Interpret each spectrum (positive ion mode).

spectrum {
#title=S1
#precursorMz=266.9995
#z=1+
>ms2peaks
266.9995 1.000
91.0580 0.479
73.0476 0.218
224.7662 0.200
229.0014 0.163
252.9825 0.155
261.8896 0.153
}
Reads as metal adduct ion. Estimated probability 0.59. RT 0.3 min.

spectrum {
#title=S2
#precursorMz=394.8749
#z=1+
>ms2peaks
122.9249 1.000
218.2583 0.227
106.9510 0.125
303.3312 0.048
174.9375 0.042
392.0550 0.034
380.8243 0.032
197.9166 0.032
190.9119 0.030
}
Reads as inorganic or metal-containing ion. Estimated probability 0.80. RT 0.9 min.

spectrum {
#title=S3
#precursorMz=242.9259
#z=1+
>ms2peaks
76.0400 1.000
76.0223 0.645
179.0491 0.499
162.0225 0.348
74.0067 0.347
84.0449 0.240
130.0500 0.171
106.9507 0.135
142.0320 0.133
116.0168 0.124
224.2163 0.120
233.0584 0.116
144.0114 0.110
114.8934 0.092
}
Unknown. RT 1.0 min.

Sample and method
Organism or sample type: Escherichia coli
MS platform: Q Exactive HF
Preparation in this study: Cell pellets from exponentially growing cultures extracted with 20% or 80% MeOH; CutA protein flow-injected with extract; Q Exactive HF.
Study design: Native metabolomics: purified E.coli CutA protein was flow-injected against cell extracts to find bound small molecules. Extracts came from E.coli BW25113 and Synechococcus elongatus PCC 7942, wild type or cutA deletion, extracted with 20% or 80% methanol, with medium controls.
Sample: extract: 80% methanol; treatment: CutA protein flow injection; genotype: cutA knockout
Data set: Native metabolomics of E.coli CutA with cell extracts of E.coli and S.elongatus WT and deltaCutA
